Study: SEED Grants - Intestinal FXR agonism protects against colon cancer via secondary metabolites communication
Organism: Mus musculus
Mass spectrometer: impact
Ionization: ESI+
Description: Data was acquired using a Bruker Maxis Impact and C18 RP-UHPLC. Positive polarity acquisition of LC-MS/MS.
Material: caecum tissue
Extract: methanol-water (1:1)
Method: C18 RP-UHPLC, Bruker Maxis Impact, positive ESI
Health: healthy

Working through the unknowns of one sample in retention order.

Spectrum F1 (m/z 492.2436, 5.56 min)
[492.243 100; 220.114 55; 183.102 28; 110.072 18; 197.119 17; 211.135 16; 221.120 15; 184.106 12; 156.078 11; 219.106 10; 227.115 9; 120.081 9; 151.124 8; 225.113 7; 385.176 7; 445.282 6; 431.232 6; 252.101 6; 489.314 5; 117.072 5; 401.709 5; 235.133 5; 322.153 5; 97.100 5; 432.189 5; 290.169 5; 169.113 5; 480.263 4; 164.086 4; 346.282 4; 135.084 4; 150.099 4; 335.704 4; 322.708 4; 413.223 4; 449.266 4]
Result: Small ions: 151.124 C9H15N2+, 97.100 C7H13+.

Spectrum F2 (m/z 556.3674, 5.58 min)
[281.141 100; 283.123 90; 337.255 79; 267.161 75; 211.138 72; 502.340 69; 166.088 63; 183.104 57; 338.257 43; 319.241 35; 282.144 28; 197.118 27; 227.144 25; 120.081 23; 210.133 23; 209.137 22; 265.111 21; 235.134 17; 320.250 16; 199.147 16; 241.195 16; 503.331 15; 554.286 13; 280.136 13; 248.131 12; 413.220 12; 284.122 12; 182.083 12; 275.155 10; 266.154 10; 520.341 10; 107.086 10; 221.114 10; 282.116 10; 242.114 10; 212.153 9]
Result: Peaks explained: 337.255 C24H33O+, 281.141 C15H21O5+. Likely Phe-CA, CC(CCC(=O)NC(Cc1ccccc1)C(=O)O)C1CCC2C3C(O)CC4CC(O)CCC4(C)C3CC(O)C12C or a close isomer (C33H49NO6, [M+H]+). Likely class: Steroids and steroid derivatives. (p = 0.78).
Chance of each structure for C33H49NO6 [M+H]+: 0.16 Phe-CA, CC(CCC(=O)NC(Cc1ccccc1)C(=O)O)C1CCC2C3C(O)CC4CC(O)CCC4(C)C3CC(O)C12C; 0.84 other

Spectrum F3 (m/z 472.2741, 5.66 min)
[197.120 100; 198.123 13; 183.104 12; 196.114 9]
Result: Ion formula probably C27H38NO6+. This scan alone may not settle the call. (p = 0.76).
Chance of each structure for C27H34O6 [M+NH4]+: 0.17 C=C1CCC2C(C)(CO)C(O)CCC2(C)C1CC=C1C(=O)OCC1OC(=O)c1ccccc1; 0.83 other

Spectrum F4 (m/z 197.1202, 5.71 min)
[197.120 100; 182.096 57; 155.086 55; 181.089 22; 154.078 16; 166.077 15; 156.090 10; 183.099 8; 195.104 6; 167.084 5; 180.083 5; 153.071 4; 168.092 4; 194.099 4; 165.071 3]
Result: Composition C11H17O3+; not identified further. Possibly formed in the source.

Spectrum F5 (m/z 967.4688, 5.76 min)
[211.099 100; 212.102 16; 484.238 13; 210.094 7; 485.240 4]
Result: Ion formula probably C56H59N10O6+. Another ion of the same compound would help confirm this. (p = 0.72)

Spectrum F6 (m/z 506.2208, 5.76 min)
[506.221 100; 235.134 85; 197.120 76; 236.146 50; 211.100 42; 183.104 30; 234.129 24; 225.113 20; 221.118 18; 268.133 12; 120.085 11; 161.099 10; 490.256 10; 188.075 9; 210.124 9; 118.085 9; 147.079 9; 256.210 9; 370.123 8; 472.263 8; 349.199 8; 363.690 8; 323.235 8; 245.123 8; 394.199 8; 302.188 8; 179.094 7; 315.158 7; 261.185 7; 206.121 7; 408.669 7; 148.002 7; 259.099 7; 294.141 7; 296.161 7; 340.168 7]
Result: Ion formula probably C28H29N5NaO3+. Another ion of the same compound would help confirm this. (p = 0.72)

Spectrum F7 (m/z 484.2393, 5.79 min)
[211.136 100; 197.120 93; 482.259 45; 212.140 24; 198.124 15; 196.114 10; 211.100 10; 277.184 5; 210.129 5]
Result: Likely formula C28H29N5O3 ([M+H]+, ion C28H30N5O3+). This scan alone may not settle the call. (p = 0.72)

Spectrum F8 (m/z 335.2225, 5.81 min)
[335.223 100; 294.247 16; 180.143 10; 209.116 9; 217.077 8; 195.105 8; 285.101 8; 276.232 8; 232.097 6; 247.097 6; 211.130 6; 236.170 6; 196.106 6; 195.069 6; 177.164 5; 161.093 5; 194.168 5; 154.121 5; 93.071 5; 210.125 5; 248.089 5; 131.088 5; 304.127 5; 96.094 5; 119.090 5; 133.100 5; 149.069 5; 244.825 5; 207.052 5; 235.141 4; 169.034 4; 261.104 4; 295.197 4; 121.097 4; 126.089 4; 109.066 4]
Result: Composition C20H31O4+; not identified further. This scan alone may not settle the call.

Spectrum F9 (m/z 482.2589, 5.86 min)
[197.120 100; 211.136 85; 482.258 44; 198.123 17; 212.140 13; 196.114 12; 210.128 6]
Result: Ranked ion formulas (unconfirmed): C28H37ClN3O2+ 0.08.

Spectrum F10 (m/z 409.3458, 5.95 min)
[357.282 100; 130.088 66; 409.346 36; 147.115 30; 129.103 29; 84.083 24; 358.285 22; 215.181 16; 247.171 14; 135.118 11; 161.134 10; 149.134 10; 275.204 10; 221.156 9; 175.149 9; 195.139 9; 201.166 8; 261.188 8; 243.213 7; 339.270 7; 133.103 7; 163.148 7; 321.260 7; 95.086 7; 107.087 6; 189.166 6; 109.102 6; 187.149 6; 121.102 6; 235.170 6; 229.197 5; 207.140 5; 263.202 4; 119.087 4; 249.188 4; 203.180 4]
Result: Fragments: 147.115 C6H15N2O2+, 130.088 C6H12NO2+, 129.103 C6H13N2O+, 84.083 C5H10N+. Ion formula probably C24H45N2O3+. (p = 0.72)

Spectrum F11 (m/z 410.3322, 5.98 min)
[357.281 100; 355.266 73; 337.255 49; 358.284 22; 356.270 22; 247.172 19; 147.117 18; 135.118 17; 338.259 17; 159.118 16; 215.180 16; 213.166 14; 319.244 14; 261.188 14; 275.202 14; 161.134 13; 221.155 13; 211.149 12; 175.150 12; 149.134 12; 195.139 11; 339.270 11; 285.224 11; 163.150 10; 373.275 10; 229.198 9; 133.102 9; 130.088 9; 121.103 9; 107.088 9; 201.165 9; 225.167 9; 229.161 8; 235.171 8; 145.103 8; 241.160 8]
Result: Likely Deoxycholic acid, CC(CCC(=O)O)C1CCC2C3CCC4CC(O)CCC4(C)C3CC(O)C12C or a close isomer (C24H40O4, [M+NH4]+). Likely class: Steroids and steroid derivatives. (p = 0.90).
Chance of each structure for C24H40O4 [M+NH4]+: 0.15 Deoxycholic acid, CC(CCC(=O)O)C1CCC2C3CCC4CC(O)CCC4(C)C3CC(O)C12C; 0.11 Hyodeoxycholic acid, CC(CCC(=O)O)C1CCC2C3CC(O)C4CC(O)CCC4(C)C3CCC12C; 0.07 ChenoDeoxyCholic acid, CC(CCC(=O)O)C1CCC2C3C(O)CC4CC(O)CCC4(C)C3CCC12C; 0.06 CC1CCC2(C)C(C1)CC(O)C1C3CCC(C(C)CCC(=O)O)C3C(O)CC12; 0.04 CC(CCC(=O)O)C1CCC2C3CCC4CC(O)CCC4(C)C3C(O)CC12C; 0.57 other

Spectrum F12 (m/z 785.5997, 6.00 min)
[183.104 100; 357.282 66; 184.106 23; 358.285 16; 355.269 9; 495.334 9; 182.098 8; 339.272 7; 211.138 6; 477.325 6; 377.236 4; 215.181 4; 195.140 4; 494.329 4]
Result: Assigned ions: 495.334 C28H47O7+, 357.282 C24H37O2+, 183.104 C10H15O3+. Ion formula probably C48H81O8+. (p = 0.54)

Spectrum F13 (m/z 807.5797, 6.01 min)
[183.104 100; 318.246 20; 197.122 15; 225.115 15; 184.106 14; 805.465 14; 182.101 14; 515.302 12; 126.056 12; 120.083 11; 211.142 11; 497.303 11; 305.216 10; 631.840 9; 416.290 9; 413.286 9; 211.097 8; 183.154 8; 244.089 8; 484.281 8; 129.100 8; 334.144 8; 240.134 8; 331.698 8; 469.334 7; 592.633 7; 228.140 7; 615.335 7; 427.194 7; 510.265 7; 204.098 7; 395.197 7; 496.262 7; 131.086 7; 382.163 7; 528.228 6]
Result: Ion formula probably C48H80NaO8+. This scan alone may not settle the call. (p = 0.78)

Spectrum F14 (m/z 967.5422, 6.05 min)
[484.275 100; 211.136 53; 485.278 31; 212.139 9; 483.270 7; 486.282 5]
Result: A weak lead: LPS 15:0, C21H42NO9P, [2M+H]+. Another ion of the same compound would help confirm this. (p = 0.55)

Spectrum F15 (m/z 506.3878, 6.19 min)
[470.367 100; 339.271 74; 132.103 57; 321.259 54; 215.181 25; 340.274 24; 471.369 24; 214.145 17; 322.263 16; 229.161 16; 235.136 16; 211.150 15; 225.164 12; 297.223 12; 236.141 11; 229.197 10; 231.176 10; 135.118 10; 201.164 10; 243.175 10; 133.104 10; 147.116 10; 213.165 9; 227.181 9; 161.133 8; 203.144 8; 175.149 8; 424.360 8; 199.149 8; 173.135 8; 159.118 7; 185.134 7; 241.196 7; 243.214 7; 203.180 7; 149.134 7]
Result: Likely leucinodeoxycholic acid, CC(C)CC(NC(=O)CCC(C)C1CCC2C3CCC4CC(O)CCC4(C)C3CC(O)C12C)C(=O)O or a close isomer (C30H51NO5, [M+H]+). Likely class: Steroids and steroid derivatives. (p = 0.75).
Chance of each structure for C30H51NO5 [M+H]+: 0.75 leucinodeoxycholic acid, CC(C)CC(NC(=O)CCC(C)C1CCC2C3CCC4CC(O)CCC4(C)C3CC(O)C12C)C(=O)O; 0.03 Ile-DCA, CCC(C)C(NC(=O)CCC(C)C1CCC2C3CCC4CC(O)CCC4(C)C3CC(O)C12C)C(=O)O; 0.22 other

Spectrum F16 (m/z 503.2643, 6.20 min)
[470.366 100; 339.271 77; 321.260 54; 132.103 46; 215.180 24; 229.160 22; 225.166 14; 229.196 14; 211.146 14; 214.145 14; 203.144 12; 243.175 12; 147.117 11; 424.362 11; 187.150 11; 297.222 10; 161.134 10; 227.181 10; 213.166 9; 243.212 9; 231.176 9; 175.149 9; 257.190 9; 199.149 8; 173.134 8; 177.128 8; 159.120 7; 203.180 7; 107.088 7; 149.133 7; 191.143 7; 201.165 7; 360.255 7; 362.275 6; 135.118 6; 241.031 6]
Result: Small ions: 161.134 C12H17+, 107.088 C8H11+.
